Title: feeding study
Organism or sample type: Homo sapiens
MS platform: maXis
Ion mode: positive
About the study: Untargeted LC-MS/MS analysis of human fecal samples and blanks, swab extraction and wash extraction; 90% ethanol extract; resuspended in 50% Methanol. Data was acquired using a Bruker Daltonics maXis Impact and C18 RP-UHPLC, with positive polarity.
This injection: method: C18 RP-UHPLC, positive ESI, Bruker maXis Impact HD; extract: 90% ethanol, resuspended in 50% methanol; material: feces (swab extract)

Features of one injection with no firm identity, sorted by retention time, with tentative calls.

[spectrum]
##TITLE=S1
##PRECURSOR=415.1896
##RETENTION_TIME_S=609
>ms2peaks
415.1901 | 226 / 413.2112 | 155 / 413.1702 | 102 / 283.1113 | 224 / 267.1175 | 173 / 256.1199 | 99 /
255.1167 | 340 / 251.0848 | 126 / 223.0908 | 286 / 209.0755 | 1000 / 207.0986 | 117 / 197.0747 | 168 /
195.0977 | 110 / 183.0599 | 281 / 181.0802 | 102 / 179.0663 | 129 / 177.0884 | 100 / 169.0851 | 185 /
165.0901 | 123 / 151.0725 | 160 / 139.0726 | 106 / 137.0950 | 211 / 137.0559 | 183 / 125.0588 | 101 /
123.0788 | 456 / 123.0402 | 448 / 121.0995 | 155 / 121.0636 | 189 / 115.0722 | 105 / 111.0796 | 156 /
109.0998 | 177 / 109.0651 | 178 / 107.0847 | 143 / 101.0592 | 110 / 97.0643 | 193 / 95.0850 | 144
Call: Ion formula probably C18H32NaO9+. Another ion of the same compound would help confirm this. Estimated probability 0.62.
Peak assignments: 95.0850 C7H11+ | 97.0643 C6H9O+ | 101.0592 C5H9O2+ | 109.0651 C7H9O+ | 123.0402 C5H8NaO2+ | 137.0559 C6H10NaO2+ | 139.0726 C6H12NaO2+ | 151.0725 C7H12NaO2+ | 177.0884 C9H14NaO2+ | 179.0663 C8H12NaO3+ | 195.0977 C9H16NaO3+ | 207.0986 C10H16NaO3+ | 415.1901 C18H32NaO9+ precursor

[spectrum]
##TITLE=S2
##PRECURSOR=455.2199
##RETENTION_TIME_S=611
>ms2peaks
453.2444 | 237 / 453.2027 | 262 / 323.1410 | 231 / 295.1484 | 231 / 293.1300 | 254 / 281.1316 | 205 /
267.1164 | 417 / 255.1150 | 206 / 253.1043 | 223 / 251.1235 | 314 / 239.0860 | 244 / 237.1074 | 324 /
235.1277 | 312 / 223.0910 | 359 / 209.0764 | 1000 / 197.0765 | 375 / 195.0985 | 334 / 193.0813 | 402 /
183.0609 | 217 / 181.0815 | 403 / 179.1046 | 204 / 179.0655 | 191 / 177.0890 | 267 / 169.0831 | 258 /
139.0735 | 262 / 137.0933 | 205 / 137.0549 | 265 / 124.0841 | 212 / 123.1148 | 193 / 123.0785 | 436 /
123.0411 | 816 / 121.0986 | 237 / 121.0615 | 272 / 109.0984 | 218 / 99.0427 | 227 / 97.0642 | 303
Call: Likely formula C21H36O9 ([M+Na]+, ion C21H36NaO9+). This scan alone may not settle the call. Estimated probability 0.79.
Peak assignments: 97.0642 C6H9O+ | 121.0615 C6H10NaO+ | 123.0411 C5H8NaO2+ | 123.0785 C6H12NaO+ | 137.0933 C7H14NaO+ | 139.0735 C6H12NaO2+ | 169.0831 C7H14NaO3+ | 177.0890 C9H14NaO2+ | 179.1046 C9H16NaO2+ | 195.0985 C9H16NaO3+ | 197.0765 C8H14NaO4+ | 209.0764 C9H14NaO4+ | 237.1074 C11H18NaO4+ | 251.1235 C12H20NaO4+ | 253.1043 C11H18NaO5+

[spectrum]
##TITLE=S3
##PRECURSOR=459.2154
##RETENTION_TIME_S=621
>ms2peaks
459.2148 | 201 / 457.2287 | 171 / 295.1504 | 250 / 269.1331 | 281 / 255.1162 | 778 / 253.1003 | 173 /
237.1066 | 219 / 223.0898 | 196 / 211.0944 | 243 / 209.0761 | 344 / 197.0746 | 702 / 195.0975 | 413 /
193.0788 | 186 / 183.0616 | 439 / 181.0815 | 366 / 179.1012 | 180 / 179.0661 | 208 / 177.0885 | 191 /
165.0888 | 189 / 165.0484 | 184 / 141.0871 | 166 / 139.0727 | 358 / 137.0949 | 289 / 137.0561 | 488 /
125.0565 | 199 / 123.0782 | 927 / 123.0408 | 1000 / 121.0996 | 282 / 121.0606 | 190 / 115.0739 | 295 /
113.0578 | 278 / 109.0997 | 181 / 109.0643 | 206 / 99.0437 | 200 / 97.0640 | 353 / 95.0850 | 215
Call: Probably not a sample metabolite as such: magnesium adduct ion, MgC16H38N3O8Cl+. Estimated probability 0.57.

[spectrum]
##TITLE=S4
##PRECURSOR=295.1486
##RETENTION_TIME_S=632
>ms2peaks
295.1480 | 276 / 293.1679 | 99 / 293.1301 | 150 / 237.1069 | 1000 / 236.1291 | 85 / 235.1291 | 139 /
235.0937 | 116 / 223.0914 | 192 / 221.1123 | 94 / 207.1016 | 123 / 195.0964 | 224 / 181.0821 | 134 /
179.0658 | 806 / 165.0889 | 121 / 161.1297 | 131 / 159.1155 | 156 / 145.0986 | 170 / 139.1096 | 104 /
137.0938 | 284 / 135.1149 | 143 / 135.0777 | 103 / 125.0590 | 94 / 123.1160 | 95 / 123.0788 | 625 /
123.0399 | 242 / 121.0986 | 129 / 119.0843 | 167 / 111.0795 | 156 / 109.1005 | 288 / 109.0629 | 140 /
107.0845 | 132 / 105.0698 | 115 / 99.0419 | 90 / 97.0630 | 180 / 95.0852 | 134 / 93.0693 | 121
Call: Ion formula probably C14H24NaO5+. This scan alone may not settle the call. Estimated probability 0.65.
Peak assignments: 93.0693 C7H9+ | 95.0852 C7H11+ | 97.0630 C4H10NaO+ (loss of C10H14O4) | 99.0419 C3H8NaO2+ (loss of C11H16O3) | 105.0698 C8H9+ (loss of C6H15NaO5) | 109.0629 C5H10NaO+ (loss of C9H14O4) | 135.0777 C7H12NaO+ (loss of C7H12O4) | 137.0938 C7H14NaO+ (loss of C7H10O4) | 139.1096 C7H16NaO+ (loss of C7H8O4) | 165.0889 C8H14NaO2+ (loss of C6H10O3) | 181.0821 C8H14NaO3+ (loss of C6H10O2) | 207.1016 C12H15O3+ (loss of C2H9NaO2) | 235.0937 C11H16NaO4+ (loss of C3H8O) | 235.1291 C12H20NaO3+ (loss of C2H4O2)

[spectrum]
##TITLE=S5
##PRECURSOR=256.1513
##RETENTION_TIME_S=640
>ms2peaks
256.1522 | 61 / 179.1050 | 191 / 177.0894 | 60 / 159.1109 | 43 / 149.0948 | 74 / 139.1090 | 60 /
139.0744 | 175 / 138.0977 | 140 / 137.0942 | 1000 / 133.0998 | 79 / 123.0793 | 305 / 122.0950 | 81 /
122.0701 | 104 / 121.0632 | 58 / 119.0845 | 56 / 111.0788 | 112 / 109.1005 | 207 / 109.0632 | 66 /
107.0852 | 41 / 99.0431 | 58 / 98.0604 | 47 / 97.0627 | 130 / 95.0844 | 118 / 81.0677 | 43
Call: Ion formula C13H22NO4+; adduct and structure open. Some main peaks are unassigned, so the spectrum may be mixed.

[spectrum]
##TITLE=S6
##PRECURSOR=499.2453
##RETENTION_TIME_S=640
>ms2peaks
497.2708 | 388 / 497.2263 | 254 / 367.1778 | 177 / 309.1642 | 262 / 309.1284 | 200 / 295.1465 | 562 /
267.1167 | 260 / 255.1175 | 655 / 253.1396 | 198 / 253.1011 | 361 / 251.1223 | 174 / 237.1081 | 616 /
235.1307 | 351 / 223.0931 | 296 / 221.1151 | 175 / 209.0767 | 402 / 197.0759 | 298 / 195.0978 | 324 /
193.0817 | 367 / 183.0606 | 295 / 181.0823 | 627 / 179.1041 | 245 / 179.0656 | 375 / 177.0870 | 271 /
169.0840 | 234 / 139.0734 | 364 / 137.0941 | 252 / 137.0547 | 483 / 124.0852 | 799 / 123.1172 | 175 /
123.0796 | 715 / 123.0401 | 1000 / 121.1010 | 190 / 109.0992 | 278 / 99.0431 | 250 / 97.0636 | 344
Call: Ion formula probably C23H40NaO10+. Estimated probability 0.56.
Peak assignments: 121.1010 C9H13+ | 123.0401 C5H8NaO2+ | 123.1172 C9H15+ | 137.0941 C7H14NaO+ | 139.0734 C6H12NaO2+ | 169.0840 C7H14NaO3+ | 177.0870 C9H14NaO2+ | 179.1041 C9H16NaO2+ | 181.0823 C8H14NaO3+ | 193.0817 C9H14NaO3+ | 195.0978 C9H16NaO3+ | 209.0767 C9H14NaO4+ | 223.0931 C10H16NaO4+ | 237.1081 C11H18NaO4+ | 253.1396 C12H22NaO4+ | 255.1175 C20H15+ | 309.1284 C14H22NaO6+ (loss of C9H18O4) | 309.1642 C15H26NaO5+ (loss of C8H14O5)

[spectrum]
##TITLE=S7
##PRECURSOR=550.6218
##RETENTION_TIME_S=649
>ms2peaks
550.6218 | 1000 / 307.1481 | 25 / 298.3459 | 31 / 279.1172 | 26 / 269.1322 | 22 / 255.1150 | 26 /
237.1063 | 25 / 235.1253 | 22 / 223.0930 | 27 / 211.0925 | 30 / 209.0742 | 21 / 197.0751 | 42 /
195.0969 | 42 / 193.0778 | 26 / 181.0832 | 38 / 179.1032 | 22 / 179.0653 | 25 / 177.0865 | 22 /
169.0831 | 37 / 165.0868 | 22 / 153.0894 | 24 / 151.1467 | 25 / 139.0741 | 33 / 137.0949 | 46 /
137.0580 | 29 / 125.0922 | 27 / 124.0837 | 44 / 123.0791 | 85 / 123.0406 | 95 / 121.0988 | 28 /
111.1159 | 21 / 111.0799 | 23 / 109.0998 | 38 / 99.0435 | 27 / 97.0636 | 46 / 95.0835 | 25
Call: Low-mass fragments fit 111.1159 C8H15+.

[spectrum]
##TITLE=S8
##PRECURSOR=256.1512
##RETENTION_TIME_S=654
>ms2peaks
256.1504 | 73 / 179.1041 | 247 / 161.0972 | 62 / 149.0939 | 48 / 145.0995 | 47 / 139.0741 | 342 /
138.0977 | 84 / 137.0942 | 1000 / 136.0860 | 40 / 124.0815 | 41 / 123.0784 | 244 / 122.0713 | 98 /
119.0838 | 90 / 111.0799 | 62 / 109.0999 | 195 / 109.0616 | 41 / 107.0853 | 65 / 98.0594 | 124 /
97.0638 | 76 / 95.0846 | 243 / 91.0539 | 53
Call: Tentative formulas, best first: C11H23NNaO4+, score 0.12.

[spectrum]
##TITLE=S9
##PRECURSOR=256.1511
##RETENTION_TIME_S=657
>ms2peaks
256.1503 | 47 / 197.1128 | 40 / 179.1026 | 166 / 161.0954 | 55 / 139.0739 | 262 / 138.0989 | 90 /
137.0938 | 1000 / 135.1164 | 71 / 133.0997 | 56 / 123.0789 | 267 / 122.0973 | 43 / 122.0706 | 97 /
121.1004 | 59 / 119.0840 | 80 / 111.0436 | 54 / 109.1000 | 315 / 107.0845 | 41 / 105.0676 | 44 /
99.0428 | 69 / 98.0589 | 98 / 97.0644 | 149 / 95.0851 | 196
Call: Ion formula C13H22NO4+; adduct and structure open. Estimated probability 0.97.
Peak assignments: 95.0851 C7H11+ (loss of C6H11NO4) | 97.0644 C6H9O+ (loss of C7H13NO3) | 98.0589 C5H8NO+ (loss of C8H14O3) | 99.0428 C5H7O2+ (loss of C8H15NO2) | 107.0845 C8H11+ (loss of C5H11NO4) | 109.1000 C8H13+ (loss of C5H9NO4) | 111.0436 C6H7O2+ (loss of C7H15NO2) | 119.0840 C9H11+ (loss of C4H11NO4) | 121.1004 C9H13+ (loss of C4H9NO4) | 122.0973 C8H12N+ (loss of C5H10O4) | 123.0789 C8H11O+ (loss of C5H11NO3) | 133.0997 C10H13+ (loss of C3H9NO4) | 135.1164 C10H15+ (loss of C3H7NO4) | 139.0739 C8H11O2+ (loss of C5H11NO2) | 161.0954 C11H13O+ (loss of C2H9NO3)

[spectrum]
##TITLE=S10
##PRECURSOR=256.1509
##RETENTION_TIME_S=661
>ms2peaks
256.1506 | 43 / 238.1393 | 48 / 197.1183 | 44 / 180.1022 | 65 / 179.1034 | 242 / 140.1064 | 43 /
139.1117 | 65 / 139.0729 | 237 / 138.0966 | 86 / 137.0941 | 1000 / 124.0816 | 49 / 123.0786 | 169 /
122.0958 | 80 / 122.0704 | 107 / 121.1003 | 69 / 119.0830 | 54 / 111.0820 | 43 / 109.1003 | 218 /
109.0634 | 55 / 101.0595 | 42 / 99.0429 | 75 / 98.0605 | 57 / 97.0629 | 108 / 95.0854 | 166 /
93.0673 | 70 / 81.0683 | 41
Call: Tentative formulas, best first: C11H23NNaO4+, score 0.10.

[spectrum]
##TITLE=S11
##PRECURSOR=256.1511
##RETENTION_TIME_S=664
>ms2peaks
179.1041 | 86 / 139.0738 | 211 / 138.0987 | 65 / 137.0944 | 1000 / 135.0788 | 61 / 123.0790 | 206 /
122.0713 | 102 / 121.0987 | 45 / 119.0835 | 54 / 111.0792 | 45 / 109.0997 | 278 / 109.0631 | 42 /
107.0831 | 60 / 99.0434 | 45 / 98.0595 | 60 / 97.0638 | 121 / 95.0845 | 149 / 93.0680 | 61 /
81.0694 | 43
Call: Ion formula C13H22NO4+; adduct and structure open. Estimated probability 0.97.
Peak assignments: 81.0694 C6H9+ (loss of C7H13NO4) | 95.0845 C7H11+ (loss of C6H11NO4) | 97.0638 C6H9O+ (loss of C7H13NO3) | 98.0595 C5H8NO+ (loss of C8H14O3) | 99.0434 C5H7O2+ (loss of C8H15NO2) | 109.0997 C8H13+ (loss of C5H9NO4) | 111.0792 C7H11O+ (loss of C6H11NO3) | 123.0790 C8H11O+ (loss of C5H11NO3) | 135.0788 C9H11O+ (loss of C4H11NO3) | 139.0738 C8H11O2+ (loss of C5H11NO2)

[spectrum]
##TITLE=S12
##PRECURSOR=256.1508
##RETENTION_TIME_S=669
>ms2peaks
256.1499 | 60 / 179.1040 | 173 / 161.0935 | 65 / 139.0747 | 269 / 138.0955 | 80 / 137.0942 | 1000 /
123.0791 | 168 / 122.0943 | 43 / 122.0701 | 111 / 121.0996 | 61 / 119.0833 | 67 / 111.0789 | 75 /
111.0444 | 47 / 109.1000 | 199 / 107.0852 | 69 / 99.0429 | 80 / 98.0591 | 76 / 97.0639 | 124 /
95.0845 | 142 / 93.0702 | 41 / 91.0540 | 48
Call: Tentative formulas, best first: C11H23NNaO4+, score 0.10.

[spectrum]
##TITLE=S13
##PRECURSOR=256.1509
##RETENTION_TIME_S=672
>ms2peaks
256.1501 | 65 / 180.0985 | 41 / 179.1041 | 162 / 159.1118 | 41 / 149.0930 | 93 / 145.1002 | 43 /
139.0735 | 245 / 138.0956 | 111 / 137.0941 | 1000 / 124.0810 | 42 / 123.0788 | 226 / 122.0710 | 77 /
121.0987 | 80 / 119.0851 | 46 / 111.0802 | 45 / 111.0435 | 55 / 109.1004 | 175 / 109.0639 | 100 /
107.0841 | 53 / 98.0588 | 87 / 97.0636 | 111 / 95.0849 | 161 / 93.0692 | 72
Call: Ion formula C13H22NO4+; adduct and structure open. Some main peaks are unassigned, so the spectrum may be mixed.

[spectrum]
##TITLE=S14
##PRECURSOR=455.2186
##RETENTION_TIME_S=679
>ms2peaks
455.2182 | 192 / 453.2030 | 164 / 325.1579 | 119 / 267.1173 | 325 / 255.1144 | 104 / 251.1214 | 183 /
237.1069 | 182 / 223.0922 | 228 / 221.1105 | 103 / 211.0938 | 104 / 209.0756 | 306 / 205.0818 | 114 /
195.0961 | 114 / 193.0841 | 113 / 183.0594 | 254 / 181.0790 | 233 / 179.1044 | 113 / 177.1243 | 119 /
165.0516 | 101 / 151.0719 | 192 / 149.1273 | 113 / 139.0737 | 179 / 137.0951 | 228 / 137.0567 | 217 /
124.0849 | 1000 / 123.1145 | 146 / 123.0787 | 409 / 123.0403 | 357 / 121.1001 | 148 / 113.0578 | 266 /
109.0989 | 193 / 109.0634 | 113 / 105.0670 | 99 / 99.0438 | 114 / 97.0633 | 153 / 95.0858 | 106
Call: Low-mass fragments fit 149.1273 C6H17N2O2+.

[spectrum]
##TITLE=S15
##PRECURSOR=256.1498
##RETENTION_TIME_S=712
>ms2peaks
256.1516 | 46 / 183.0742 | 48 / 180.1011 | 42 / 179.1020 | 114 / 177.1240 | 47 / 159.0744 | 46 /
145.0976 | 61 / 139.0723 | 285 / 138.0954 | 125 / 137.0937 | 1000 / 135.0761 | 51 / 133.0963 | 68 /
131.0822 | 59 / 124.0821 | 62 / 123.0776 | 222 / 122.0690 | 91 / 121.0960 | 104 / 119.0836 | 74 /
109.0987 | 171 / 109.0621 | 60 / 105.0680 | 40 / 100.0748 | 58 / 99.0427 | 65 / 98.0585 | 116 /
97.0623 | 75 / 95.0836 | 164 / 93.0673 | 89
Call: Low-mass fragments fit 133.0963 C5H13N2O2+, 121.0960 C4H13N2O2+.

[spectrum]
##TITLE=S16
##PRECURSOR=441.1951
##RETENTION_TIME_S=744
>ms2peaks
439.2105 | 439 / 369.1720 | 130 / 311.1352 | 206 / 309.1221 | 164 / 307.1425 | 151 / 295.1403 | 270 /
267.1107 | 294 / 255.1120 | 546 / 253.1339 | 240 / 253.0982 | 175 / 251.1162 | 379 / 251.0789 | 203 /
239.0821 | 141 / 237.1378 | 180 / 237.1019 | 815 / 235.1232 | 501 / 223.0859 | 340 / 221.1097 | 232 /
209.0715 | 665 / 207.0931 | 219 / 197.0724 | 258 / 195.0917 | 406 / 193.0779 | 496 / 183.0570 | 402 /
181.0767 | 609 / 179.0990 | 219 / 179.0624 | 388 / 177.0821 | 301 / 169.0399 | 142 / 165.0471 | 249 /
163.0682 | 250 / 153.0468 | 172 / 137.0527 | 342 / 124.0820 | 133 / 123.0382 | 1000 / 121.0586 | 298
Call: Mass differences fit C6H10O4 to 295.1403.

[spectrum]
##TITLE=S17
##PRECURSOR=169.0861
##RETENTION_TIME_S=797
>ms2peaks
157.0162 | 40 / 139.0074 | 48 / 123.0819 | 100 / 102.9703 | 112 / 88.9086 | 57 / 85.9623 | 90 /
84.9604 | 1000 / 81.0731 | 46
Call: Mass differences fit CH2O2 to 123.0819. Low-mass fragments fit 123.0819 C8H11O+.

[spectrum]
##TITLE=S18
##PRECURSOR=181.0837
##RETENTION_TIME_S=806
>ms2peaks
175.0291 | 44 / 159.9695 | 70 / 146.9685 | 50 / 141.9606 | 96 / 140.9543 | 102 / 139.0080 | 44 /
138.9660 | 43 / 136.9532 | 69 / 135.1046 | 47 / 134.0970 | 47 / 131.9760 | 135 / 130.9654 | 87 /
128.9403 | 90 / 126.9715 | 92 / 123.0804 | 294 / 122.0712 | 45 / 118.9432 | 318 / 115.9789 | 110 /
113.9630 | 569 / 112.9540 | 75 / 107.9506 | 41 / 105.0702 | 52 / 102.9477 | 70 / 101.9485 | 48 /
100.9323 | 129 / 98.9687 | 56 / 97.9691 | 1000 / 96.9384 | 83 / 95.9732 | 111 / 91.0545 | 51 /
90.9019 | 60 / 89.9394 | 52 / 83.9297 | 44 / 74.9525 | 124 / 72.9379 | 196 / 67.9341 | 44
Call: Likely inorganic or metal-containing ion. Estimated probability 0.80.
